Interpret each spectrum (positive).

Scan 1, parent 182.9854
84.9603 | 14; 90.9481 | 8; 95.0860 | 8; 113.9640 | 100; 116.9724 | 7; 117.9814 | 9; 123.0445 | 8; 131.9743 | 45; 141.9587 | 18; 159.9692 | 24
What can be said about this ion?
Likely inorganic or metal-containing ion. Eluted at 149 s.

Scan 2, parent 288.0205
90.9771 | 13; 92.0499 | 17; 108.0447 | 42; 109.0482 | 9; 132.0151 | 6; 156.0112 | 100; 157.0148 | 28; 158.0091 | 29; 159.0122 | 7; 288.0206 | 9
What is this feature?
Candidate ion formulas, none certain: C7H14NO7S2+ (59% of fragment height). Eluted at 159 s.

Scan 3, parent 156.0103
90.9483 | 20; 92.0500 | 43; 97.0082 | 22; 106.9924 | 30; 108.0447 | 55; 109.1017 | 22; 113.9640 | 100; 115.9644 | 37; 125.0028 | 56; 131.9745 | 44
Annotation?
Precursor loses C3H6 to 113.9640. Fragments with one fitting formula: 108.0447 C6H6NO+, 92.0500 C6H6N+. Eluted at 157 s.

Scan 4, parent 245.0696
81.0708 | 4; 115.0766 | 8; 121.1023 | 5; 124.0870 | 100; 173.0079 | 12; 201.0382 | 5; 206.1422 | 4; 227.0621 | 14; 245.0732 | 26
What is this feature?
Fragments with one fitting formula: 124.0870 C6H10N3+. Candidate ion formulas, none certain: C8H13N4O3S+ (36% of fragment height). Eluted at 172 s.

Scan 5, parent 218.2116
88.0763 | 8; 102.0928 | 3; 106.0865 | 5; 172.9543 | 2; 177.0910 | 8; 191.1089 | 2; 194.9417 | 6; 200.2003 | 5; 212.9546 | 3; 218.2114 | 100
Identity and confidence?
Composition C12H28NO2+; not identified further. Eluted at 164 s.

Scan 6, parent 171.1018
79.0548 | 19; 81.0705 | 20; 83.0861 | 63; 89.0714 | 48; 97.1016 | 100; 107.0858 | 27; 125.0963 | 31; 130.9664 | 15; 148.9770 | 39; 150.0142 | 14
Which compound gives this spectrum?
C9H15O3+; most likely C9H14O3 as [M+H]+. No structure assigned. Eluted at 171 s.
Assigned peaks: 125.0963 C8H13O+ (loss of CH2O2); 107.0858 C8H11+ (loss of CH2O2 + H2O); 97.1016 C7H13+ (loss of C2H2O3); 83.0861 C6H11+ (loss of C3H4O3); 81.0705 C6H9+ (loss of C3H6O3); 79.0548 C6H7+ (loss of C3H8O3)

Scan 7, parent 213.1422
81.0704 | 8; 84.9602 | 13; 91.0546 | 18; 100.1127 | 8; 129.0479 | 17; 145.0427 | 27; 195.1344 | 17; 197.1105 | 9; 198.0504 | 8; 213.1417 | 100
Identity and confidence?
Fragments with one fitting formula: 100.1127 C6H14N+, 81.0704 C6H9+. Eluted at 159 s.

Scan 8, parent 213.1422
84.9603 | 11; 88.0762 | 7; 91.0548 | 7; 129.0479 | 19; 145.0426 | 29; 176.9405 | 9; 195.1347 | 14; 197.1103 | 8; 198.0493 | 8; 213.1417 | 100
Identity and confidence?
Unknown. Eluted at 165 s.

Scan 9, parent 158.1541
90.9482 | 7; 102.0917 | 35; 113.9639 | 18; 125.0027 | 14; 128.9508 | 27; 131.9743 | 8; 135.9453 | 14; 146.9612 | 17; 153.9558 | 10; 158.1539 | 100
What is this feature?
Tentative composition C9H20NO+. Eluted at 164 s.

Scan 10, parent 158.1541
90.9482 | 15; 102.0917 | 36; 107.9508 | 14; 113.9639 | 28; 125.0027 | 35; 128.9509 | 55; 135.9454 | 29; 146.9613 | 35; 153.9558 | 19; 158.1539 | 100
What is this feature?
Tentative composition C9H20NO+. Much of the strong signal is not assigned to this ion. Eluted at 148 s.

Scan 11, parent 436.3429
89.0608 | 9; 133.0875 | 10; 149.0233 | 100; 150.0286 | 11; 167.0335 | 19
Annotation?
Composition C26H46NO4+; not identified further. Class: Benzene and substituted derivatives. This scan alone may not settle the call. Eluted at 174 s.
Assigned peaks: 167.0335 C8H7O4+; 149.0233 C8H5O3+
Structure candidates for C26H42O4 [M+NH4]+, most likely first: Dinonyl phthalate, CCCCCCCCCOC(=O)c1ccccc1C(=O)OCCCCCCCCC: 0.23; 2-octadecoxycarbonylbenzoic acid, CCCCCCCCCCCCCCCCCCOC(=O)c1ccccc1C(=O)O: 0.06; 2-(16-methylheptadecan-7-yloxycarbonyl)benzoic acid, CCCCCCC(CCCCCCCCC(C)C)OC(=O)c1ccccc1C(=O)O: 0.05; Octyl decyl phthalate, CCCCCCCCCCOC(=O)c1ccccc1C(=O)OCCCCCCCC: 0.04; 2-(11-methylheptadecoxycarbonyl)benzoic acid, CCCCCCC(C)CCCCCCCCCCOC(=O)c1ccccc1C(=O)O: 0.03; none of these: 0.59

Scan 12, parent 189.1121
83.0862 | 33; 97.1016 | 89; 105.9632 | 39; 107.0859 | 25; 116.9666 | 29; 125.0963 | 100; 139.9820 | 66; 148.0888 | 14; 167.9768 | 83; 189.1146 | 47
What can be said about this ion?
[M+H]+ of C9H16O4; best candidate, uncertain: Azelaic acid, O=C(O)CCCCCCCC(=O)O. Eluted at 159 s.

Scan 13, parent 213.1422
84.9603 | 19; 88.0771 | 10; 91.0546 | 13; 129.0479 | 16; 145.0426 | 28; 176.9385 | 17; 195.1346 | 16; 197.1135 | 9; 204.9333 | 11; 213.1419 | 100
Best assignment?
No confident match or formula. Eluted at 148 s.

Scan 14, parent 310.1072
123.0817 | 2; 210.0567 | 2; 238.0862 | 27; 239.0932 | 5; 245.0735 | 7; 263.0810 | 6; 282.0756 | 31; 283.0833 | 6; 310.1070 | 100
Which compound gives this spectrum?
C18H16NO4+; most likely C18H15NO4 as [M+H]+. No structure assigned. This scan alone may not settle the call. Eluted at 150 s.
Assigned peaks: 310.1070 C18H16NO4+ precursor; 283.0833 C16H13NO4+•; 282.0756 C16H12NO4+ (loss of C2H4); 238.0862 C15H12NO2+ (loss of C3H4O2); 123.0817 C8H11O+ (loss of C10H5NO3)

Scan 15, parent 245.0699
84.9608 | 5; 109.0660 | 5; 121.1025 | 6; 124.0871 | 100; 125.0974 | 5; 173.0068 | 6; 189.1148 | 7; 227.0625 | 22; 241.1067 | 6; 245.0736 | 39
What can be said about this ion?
Fragments with one fitting formula: 124.0871 C6H10N3+. Candidate ion formulas, none certain: C8H13N4O3S+ (30% of fragment height). Eluted at 149 s.

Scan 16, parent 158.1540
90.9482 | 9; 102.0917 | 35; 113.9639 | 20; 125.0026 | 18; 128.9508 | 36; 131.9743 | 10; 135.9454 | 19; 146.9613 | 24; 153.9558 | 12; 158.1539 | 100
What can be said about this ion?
Tentative composition C9H20NO+. Eluted at 158 s.

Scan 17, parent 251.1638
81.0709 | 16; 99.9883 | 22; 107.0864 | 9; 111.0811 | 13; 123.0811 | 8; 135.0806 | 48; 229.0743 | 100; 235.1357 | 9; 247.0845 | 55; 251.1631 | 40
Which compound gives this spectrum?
C15H23O3+; most likely C15H22O3 as [M+H]+. No structure assigned. Much of the strong signal is not assigned to this ion. Eluted at 173 s.

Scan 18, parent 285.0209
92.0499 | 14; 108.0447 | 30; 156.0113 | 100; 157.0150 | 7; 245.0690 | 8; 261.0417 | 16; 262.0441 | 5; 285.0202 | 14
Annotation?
[M+H]+ of C10H9ClN4O2S, probably Sulfachloropyridazine, Nc1ccc(S(=O)(=O)Nc2ccc(Cl)nn2)cc1. Class: Benzene and substituted derivatives. Eluted at 164 s.
Assigned peaks: 285.0202 C10H10ClN4O2S+ precursor; 156.0113 C6H6NO2S+ (piece *S(=O)(=O)c1ccc(N)cc1); 108.0447 C6H6NO+ (loss of C4H4ClN3OS); 92.0499 C6H6N+ (piece *c1ccc(N)cc1)
Structure candidates for C10H9ClN4O2S [M+H]+, most likely first: Sulfachloropyridazine, Nc1ccc(S(=O)(=O)Nc2ccc(Cl)nn2)cc1: 0.89; Sulfaclozine, Nc1ccc(S(=O)(=O)Nc2cncc(Cl)n2)cc1: 0.04; none of these: 0.07

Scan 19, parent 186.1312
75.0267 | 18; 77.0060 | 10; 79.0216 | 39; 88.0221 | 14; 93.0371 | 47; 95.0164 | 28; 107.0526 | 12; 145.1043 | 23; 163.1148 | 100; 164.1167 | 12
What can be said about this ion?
Unknown. Eluted at 170 s.

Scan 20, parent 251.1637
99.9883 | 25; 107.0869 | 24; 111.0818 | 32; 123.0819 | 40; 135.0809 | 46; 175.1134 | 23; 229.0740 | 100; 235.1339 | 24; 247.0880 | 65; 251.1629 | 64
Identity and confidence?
Fragments with one fitting formula: 135.0809 C9H11O+. Eluted at 167 s.

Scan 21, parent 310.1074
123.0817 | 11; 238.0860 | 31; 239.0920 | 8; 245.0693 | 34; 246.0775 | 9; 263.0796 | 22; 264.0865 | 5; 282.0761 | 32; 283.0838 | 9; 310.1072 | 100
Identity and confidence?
C18H16NO4+; most likely C18H15NO4 as [M+H]+. No structure assigned. This scan alone may not settle the call. Eluted at 167 s.
Assigned peaks: 310.1072 C18H16NO4+ precursor; 283.0838 C16H13NO4+•; 282.0761 C16H12NO4+ (loss of C2H4); 246.0775 C13H12NO4+ (loss of C5H4); 245.0693 C13H11NO4+•; 238.0860 C15H12NO2+ (loss of C3H4O2); 123.0817 C8H11O+ (loss of C10H5NO3)

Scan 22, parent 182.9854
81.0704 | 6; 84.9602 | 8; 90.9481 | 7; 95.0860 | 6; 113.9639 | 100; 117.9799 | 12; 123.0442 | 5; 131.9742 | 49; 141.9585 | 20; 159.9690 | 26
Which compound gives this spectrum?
Likely inorganic or metal-containing ion. Eluted at 172 s.

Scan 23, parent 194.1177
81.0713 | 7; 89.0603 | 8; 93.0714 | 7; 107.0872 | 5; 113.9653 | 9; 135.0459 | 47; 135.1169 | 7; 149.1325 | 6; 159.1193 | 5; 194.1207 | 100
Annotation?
Fragments with one fitting formula: 135.1169 C10H15+, 89.0603 C4H9O2+. Eluted at 168 s.

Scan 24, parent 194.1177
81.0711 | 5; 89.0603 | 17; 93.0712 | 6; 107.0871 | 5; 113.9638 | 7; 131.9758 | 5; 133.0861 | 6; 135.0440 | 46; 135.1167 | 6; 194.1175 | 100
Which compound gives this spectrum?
Composition C11H16NO2+; not identified further. This scan alone may not settle the call. Eluted at 156 s.
Assigned peaks: 194.1175 C11H16NO2+ precursor; 135.1167 C10H15+ (loss of CHNO2); 135.0440 C8H7O2+ (loss of C3H9N)

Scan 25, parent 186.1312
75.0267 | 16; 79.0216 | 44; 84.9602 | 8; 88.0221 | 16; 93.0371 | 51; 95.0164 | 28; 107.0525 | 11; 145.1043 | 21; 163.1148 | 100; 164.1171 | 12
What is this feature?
Unassigned. Eluted at 164 s.

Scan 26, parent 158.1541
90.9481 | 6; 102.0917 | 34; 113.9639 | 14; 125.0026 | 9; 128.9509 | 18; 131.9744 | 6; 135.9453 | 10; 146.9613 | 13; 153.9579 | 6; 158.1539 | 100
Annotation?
Tentative composition C9H20NO+. Eluted at 176 s.

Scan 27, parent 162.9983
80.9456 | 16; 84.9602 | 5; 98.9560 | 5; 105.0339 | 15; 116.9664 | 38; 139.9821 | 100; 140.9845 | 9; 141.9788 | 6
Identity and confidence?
Likely inorganic or metal-containing ion. Eluted at 149 s.

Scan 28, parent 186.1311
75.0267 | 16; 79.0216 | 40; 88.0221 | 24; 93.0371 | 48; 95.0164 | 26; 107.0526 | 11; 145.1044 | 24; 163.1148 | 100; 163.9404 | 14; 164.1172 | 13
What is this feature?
No annotation. Eluted at 152 s.

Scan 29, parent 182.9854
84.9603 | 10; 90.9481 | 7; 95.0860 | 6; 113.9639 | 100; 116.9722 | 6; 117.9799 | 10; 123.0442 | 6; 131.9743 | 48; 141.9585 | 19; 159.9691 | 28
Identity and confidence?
Likely inorganic or metal-containing ion. Eluted at 167 s.

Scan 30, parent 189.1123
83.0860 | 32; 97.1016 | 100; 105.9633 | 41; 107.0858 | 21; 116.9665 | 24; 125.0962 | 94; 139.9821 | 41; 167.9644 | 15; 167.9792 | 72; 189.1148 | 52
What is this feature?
Precursor loses CH2O2 + H2O to 125.0962. Fragments with one fitting formula: 97.1016 C7H13+, 83.0860 C6H11+. Eluted at 165 s.

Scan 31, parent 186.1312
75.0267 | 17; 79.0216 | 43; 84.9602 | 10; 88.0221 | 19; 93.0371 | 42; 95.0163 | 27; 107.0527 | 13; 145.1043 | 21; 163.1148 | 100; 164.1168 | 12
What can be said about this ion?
No confident match or formula. Eluted at 158 s.

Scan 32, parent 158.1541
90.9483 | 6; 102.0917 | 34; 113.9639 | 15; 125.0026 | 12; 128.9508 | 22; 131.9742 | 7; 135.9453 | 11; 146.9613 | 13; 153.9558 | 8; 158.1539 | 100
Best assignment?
Tentative composition C9H20NO+. Eluted at 170 s.

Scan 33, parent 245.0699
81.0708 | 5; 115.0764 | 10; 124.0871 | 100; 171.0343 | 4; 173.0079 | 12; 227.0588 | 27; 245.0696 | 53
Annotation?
Candidate ion formulas, none certain: C8H13N4O3S+ (55% of fragment height). Top candidate: [M+H]+ of C8H12N4O3S. Assuming C8H13N4O3S+: fragment formulas: 171.0343 C5H7N4OS+, 124.0871 C6H10N3+, 115.0764 C6H11O2+, 81.0708 C6H9+. Eluted at 165 s.

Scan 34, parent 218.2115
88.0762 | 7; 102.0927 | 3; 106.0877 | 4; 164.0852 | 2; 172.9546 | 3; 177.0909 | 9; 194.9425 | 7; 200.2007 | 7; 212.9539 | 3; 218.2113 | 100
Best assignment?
Composition C12H28NO2+; not identified further. Eluted at 158 s.

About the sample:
Acquired on: Orbitrap (Q-Exactive)
Study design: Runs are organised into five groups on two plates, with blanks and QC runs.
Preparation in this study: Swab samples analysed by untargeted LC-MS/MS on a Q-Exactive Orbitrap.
Run type: pooled QC
